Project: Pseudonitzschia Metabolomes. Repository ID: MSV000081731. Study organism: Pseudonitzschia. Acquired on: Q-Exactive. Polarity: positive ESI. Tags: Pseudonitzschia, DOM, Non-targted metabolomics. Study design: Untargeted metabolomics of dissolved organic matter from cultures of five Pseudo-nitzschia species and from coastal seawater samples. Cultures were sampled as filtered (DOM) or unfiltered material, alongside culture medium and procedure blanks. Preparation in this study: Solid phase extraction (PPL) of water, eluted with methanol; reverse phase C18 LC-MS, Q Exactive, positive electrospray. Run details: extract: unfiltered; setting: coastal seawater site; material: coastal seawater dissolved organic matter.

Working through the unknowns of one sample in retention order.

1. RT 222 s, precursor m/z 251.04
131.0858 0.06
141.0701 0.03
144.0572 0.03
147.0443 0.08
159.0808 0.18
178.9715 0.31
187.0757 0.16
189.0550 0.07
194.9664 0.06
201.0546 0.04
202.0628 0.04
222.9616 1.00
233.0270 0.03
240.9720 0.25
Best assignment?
Likely calcium adduct ion: CaC9H13N3OS+.

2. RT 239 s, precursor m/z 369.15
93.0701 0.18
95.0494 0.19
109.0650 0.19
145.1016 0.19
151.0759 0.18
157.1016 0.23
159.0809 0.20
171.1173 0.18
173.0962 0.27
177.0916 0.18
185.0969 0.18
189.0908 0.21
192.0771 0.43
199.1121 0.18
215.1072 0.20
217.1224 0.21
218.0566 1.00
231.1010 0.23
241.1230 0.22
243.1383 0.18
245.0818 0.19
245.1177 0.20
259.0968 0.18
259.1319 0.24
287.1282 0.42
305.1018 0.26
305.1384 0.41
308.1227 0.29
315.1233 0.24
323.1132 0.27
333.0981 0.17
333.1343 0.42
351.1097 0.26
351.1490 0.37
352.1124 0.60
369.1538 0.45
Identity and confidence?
By mass alone: 171.1173 C13H15+, 157.1016 C12H13+, 145.1016 C11H13+, 109.0650 C7H9O+, 95.0494 C6H7O+, 93.0701 C7H9+.

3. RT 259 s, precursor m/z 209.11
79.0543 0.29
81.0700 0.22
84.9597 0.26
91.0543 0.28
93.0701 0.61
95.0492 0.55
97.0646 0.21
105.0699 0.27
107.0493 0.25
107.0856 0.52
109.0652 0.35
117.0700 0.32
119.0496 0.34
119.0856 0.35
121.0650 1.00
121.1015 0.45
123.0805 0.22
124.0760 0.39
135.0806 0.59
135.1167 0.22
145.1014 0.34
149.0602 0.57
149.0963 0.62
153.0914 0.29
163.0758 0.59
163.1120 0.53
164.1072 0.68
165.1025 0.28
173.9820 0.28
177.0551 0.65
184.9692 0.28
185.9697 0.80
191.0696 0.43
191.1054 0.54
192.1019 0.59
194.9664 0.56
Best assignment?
By mass alone: 145.1014 C11H13+, 135.1167 C10H15+, 121.1015 C9H13+, 119.0856 C9H11+, 117.0700 C9H9+, 107.0856 C8H11+, 105.0699 C8H9+, 93.0701 C7H9+, 91.0543 C7H7+, 81.0700 C6H9+, 79.0543 C6H7+. Commonly read as 91.0543 (benzyl or tropylium), though other structures fit.

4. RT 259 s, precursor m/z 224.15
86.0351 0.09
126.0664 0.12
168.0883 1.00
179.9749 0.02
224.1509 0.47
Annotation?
By mass alone: 168.0883 C6H10N5O+, 126.0664 C5H8N3O+.

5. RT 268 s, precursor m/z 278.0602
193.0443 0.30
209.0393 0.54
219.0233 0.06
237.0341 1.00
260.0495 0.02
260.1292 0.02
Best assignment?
Not annotated.

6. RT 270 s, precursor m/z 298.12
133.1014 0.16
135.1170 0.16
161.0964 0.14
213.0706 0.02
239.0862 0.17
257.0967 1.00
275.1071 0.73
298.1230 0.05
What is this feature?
By mass alone: 135.1170 C10H15+, 133.1014 C10H13+.

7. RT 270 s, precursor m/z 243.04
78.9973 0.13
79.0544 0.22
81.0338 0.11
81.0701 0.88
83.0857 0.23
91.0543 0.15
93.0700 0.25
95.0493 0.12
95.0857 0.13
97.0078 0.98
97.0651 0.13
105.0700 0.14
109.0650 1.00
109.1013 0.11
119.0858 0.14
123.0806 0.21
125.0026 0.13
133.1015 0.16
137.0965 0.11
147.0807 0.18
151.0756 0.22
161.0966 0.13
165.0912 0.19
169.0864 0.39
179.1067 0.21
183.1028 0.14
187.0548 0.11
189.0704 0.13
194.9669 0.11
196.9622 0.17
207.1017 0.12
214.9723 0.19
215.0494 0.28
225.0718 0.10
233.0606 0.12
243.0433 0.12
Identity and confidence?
By mass alone: 123.0806 C8H11O+, 109.0650 C7H9O+, 105.0700 C8H9+, 97.0651 C6H9O+, 95.0857 C7H11+, 95.0493 C6H7O+, 93.0700 C7H9+, 91.0543 C7H7+, 83.0857 C6H11+, 81.0701 C6H9+, 81.0338 C5H5O+, 79.0544 C6H7+.

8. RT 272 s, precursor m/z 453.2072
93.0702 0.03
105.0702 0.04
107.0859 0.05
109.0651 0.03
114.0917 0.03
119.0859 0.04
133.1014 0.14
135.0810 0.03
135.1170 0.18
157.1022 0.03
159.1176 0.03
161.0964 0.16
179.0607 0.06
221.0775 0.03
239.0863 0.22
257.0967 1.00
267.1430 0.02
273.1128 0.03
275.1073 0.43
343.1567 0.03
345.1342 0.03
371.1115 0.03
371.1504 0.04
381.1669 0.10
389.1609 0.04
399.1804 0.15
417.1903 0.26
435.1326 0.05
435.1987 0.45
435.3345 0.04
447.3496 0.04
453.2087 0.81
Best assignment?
By mass alone: 135.1170 C10H15+, 133.1014 C10H13+.

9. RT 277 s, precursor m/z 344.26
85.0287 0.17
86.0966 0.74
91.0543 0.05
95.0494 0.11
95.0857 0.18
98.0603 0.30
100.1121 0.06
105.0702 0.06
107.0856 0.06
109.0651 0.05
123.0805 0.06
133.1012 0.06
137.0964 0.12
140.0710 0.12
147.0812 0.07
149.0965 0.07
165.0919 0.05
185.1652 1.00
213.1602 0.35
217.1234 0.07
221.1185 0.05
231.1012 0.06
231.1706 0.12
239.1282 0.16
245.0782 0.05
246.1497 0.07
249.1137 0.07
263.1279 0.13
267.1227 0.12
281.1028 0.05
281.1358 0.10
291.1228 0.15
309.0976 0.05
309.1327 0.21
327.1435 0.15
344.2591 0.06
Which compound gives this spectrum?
By mass alone: 165.0919 C10H13O2+, 149.0965 C10H13O+, 140.0710 C7H10NO2+, 137.0964 C9H13O+, 133.1012 C10H13+, 109.0651 C7H9O+, 107.0856 C8H11+, 105.0702 C8H9+, 100.1121 C6H14N+, 98.0603 C5H8NO+, 95.0857 C7H11+, 95.0494 C6H7O+, 91.0543 C7H7+, 86.0966 C5H12N+, 85.0287 C4H5O2+. Commonly read as 86.0966 (leucine or isoleucine immonium), though other structures fit.

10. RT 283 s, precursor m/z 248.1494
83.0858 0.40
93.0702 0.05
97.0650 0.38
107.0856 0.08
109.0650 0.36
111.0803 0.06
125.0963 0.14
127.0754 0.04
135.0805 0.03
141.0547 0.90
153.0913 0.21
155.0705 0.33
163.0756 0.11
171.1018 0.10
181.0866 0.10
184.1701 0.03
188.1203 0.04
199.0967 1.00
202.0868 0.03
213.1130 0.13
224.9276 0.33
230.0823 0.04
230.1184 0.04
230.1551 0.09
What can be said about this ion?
By mass alone: 125.0963 C8H13O+, 97.0650 C6H9O+, 83.0858 C6H11+.

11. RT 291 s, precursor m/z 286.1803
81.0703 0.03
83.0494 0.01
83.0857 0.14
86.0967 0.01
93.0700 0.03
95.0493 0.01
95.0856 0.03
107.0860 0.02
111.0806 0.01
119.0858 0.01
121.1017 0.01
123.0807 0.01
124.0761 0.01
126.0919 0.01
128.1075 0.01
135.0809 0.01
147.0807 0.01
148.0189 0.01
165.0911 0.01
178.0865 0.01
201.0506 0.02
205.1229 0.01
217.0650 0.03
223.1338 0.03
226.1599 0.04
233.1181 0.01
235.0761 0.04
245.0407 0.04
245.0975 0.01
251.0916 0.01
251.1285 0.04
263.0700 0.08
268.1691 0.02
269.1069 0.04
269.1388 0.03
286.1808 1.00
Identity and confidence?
By mass alone: 135.0809 C9H11O+, 128.1075 C7H14NO+, 126.0919 C7H12NO+, 124.0761 C7H10NO+, 123.0807 C8H11O+, 121.1017 C9H13+, 119.0858 C9H11+, 111.0806 C7H11O+, 107.0860 C8H11+, 95.0856 C7H11+, 95.0493 C6H7O+, 93.0700 C7H9+, 86.0967 C5H12N+, 83.0857 C6H11+, 83.0494 C5H7O+, 81.0703 C6H9+.

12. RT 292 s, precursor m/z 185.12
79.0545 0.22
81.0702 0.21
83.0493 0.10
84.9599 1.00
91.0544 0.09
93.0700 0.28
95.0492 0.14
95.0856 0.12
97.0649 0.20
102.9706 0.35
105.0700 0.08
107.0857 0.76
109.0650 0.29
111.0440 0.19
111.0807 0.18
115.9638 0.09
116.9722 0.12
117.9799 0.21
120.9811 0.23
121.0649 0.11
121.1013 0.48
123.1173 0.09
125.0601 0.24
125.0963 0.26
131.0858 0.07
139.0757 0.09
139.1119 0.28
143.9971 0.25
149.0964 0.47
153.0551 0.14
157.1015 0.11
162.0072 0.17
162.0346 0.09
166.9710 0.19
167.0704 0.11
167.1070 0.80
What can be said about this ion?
By mass alone: 157.1015 C12H13+, 131.0858 C10H11+.

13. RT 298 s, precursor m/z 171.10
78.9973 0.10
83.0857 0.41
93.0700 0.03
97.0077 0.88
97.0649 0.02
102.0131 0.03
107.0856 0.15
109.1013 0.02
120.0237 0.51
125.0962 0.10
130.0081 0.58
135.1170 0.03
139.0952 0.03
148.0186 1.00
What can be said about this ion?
By mass alone: 125.0962 C8H13O+, 107.0856 C8H11+, 83.0857 C6H11+.

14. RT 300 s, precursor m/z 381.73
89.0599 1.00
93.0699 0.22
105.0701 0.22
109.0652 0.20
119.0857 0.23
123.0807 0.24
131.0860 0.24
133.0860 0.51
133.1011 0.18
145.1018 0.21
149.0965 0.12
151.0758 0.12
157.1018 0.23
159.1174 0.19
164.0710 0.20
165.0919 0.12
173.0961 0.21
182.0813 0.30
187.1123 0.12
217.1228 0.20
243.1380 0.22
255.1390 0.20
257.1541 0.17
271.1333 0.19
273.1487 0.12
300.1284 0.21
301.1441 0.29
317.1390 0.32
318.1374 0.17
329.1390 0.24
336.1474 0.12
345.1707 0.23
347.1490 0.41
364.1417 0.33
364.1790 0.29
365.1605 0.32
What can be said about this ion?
By mass alone: 165.0919 C10H13O2+, 159.1174 C12H15+, 157.1018 C12H13+, 149.0965 C10H13O+, 145.1018 C11H13+, 133.1011 C10H13+, 133.0860 C6H13O3+, 131.0860 C10H11+, 123.0807 C8H11O+, 119.0857 C9H11+, 109.0652 C7H9O+, 105.0701 C8H9+, 93.0699 C7H9+, 89.0599 C4H9O2+. Commonly read as 133.0860 (polyethylene glycol unit), 89.0599 (polyethylene glycol unit), though other structures fit.

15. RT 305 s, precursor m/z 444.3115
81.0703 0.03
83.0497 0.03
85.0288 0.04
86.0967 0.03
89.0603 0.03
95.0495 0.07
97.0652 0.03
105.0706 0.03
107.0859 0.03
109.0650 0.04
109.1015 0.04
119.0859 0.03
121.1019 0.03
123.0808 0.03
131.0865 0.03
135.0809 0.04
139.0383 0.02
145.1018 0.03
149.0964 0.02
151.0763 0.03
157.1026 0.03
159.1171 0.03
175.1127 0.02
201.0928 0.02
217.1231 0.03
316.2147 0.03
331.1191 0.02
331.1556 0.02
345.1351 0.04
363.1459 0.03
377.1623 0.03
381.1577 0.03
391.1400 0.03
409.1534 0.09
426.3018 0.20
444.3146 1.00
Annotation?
By mass alone: 159.1171 C12H15+, 151.0763 C9H11O2+, 149.0964 C10H13O+, 145.1018 C11H13+, 135.0809 C9H11O+, 131.0865 C10H11+, 123.0808 C8H11O+, 121.1019 C9H13+, 119.0859 C9H11+, 109.1015 C8H13+, 109.0650 C7H9O+, 107.0859 C8H11+, 105.0706 C8H9+, 97.0652 C6H9O+, 95.0495 C6H7O+, 89.0603 C4H9O2+, 86.0967 C5H12N+, 85.0288 C4H5O2+, 83.0497 C5H7O+, 81.0703 C6H9+.

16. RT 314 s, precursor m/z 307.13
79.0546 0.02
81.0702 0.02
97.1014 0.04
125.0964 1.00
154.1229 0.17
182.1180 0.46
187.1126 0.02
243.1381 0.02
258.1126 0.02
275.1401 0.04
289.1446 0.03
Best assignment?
By mass alone: 154.1229 C9H16NO+, 125.0964 C8H13O+.
